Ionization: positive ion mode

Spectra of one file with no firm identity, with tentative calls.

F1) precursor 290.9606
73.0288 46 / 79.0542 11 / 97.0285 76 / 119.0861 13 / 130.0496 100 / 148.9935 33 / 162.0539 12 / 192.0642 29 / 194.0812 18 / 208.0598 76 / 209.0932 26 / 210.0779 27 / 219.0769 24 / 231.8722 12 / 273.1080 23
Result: Small ions: 79.0542 C6H7+, 73.0288 C3H5O2+.

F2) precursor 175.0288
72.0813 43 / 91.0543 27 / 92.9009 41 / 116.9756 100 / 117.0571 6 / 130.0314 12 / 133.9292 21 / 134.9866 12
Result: Unassigned.

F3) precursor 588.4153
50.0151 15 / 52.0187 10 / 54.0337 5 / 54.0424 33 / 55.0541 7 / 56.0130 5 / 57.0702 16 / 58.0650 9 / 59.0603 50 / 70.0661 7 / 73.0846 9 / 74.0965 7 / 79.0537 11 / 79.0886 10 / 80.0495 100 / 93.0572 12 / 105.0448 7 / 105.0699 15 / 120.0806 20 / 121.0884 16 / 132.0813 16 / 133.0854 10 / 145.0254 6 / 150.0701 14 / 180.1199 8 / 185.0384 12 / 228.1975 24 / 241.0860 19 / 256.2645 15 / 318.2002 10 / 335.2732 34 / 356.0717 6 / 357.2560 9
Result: Small ions: 132.0813 C9H10N+, 120.0806 C8H10N+, 105.0699 C8H9+, 105.0448 C6H5N2+, 80.0495 C5H6N+, 79.0537 C6H7+, 74.0965 C4H12N+, 59.0603 C2H7N2+, 58.0650 C3H8N+, 57.0702 C4H9+, 55.0541 C4H7+, 52.0187 C3H2N+. Possible markers: 120.0806 (phenylalanine immonium).

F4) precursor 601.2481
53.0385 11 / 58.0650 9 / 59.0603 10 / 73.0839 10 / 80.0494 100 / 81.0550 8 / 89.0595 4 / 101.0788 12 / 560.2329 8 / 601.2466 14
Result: Small ions: 80.0494 C5H6N+, 59.0603 C2H7N2+, 58.0650 C3H8N+, 53.0385 C4H5+.

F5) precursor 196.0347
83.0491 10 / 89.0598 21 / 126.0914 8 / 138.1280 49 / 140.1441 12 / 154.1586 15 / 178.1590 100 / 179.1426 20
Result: No annotation.

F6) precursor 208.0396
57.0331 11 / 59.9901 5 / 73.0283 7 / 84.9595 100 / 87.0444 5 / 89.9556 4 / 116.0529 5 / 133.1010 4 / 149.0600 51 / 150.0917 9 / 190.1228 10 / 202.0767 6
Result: Small ions: 87.0444 C4H7O2+, 73.0283 C3H5O2+, 57.0331 C3H5O+.

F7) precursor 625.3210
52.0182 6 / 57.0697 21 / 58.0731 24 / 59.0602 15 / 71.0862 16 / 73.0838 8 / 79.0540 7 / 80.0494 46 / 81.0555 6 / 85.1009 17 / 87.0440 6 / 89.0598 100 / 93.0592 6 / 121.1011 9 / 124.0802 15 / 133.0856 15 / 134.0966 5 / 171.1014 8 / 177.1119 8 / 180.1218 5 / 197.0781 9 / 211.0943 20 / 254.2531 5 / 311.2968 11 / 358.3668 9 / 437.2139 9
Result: Tentative composition C30H50NaO12+. (p = 0.59).
Peak assignments: 437.2139 C21H34NaO8+ (C9H16O4 lost); 211.0943 C9H16NaO4+; 197.0781 C8H14NaO4+; 177.1119 C8H17O4+; 171.1014 C9H15O3+; 133.0856 C6H13O3+; 121.1011 C9H13+; 89.0598 C4H9O2+; 87.0440 C4H7O2+; 85.1009 C6H13+; 79.0540 C6H7+; 71.0862 C5H11+; 57.0697 C4H9+

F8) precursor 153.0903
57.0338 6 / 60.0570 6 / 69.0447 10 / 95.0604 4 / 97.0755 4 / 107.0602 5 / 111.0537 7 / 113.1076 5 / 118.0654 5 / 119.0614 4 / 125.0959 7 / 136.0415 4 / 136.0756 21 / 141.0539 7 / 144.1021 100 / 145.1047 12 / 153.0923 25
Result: Small ions: 125.0959 C8H13O+, 107.0602 C6H7N2+, 57.0338 C3H5O+.

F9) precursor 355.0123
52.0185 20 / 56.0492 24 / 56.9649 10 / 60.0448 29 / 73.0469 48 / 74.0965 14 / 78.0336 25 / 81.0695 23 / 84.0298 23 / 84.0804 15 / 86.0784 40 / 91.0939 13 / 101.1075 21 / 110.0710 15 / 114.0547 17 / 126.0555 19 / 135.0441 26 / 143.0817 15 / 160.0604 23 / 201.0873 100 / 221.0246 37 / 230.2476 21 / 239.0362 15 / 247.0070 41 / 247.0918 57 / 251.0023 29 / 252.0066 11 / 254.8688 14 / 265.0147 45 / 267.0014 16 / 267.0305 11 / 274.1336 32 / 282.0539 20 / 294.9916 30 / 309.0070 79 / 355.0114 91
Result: Neutral losses: CH2O2 to 309.0070, C2H4O2 to 294.9916. Small ions: 143.0817 C6H11N2O2+, 126.0555 C6H8NO2+, 114.0547 C5H8NO2+, 110.0710 C5H8N3+, 101.1075 C5H13N2+, 84.0804 C5H10N+, 81.0695 C6H9+, 78.0336 C5H4N+, 74.0965 C4H12N+, 60.0448 C2H6NO+, 56.0492 C3H6N+, 52.0185 C3H2N+. Possible markers: 110.0710 (histidine immonium).

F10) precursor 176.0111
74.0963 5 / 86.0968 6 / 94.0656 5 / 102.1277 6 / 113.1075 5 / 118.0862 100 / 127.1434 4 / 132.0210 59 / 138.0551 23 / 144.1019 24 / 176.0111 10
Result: Neutral losses: CO2 to 132.0210.

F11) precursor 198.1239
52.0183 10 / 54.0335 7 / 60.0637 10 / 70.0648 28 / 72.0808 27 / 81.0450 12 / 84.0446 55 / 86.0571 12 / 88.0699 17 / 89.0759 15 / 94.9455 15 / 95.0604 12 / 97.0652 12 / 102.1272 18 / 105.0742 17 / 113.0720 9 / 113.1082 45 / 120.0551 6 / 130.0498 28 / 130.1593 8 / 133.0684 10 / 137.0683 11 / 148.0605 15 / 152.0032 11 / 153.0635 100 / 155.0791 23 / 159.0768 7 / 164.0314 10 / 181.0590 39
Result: Tentative composition C9H16N3O2+.

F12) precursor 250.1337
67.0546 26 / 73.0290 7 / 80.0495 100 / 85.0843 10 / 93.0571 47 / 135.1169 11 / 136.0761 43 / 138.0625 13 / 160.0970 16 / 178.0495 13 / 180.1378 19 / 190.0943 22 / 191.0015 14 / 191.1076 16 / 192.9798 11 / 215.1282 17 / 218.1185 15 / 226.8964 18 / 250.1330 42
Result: Small ions: 73.0290 C3H5O2+, 67.0546 C5H7+.

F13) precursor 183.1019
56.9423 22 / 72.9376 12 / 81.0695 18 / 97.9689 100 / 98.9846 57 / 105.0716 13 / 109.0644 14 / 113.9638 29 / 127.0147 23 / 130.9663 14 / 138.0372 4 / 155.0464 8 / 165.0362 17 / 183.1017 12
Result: Tentative composition C10H15O3+. Some main peaks are unassigned, so the spectrum may be mixed.

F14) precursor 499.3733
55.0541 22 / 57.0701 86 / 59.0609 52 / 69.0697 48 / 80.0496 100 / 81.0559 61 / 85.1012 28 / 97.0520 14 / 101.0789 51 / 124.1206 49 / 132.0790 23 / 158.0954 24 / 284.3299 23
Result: Small ions: 85.1012 C6H13+, 80.0496 C5H6N+, 69.0697 C5H9+, 59.0609 C2H7N2+, 57.0701 C4H9+, 55.0541 C4H7+.

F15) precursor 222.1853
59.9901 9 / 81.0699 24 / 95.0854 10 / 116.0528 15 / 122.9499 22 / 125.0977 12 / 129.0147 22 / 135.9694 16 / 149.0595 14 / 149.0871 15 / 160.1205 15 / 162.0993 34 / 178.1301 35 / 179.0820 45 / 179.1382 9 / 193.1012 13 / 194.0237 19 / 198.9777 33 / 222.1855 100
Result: Tentative composition C14H24NO+. Some main peaks are unassigned, so the spectrum may be mixed.

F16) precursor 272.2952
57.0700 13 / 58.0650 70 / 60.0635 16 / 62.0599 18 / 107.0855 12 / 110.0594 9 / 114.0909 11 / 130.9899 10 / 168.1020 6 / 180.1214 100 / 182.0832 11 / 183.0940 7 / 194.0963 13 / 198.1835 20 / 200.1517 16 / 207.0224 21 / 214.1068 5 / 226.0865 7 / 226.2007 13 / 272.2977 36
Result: Small ions: 62.0599 C2H8NO+, 58.0650 C3H8N+, 57.0700 C4H9+.
